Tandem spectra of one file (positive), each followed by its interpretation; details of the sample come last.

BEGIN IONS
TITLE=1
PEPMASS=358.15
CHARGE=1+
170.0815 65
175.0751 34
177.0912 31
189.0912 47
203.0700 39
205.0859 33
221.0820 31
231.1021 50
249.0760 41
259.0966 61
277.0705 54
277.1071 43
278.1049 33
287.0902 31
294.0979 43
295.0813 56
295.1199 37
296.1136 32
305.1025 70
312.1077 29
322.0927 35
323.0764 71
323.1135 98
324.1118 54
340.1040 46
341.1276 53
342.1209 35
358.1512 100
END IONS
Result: Low-mass fragments fit 170.0815 C8H12NO3+. Formula: undetermined. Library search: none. Retention 133 s.

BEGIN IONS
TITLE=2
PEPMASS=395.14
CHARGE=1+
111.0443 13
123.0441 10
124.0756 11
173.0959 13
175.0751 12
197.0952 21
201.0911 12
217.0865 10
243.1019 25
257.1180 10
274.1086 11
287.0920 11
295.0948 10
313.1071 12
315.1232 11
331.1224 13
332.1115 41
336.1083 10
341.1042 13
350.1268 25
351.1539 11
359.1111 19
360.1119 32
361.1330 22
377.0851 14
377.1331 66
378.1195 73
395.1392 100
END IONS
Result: Probably not a sample metabolite as such: calcium adduct ion, CaC13H29N3O6S+. This scan alone may not settle the call. Retention 134 s.

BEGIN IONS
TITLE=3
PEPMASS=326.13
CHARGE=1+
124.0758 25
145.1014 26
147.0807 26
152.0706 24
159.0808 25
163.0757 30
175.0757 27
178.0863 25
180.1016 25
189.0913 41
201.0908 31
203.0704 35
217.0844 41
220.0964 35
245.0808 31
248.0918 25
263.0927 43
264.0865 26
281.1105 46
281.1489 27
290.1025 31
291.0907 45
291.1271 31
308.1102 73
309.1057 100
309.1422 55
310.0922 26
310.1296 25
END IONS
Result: Probably not a sample metabolite as such: calcium adduct ion, CaC11H28NO5S+. Retention 135 s.

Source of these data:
Source given for the study: environmental samples
MS platform: Q Exactive
Preparation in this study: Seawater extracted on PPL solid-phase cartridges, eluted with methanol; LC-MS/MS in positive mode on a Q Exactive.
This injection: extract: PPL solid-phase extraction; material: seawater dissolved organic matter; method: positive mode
Project: Marine DOM Hawaii K-Bay Survey
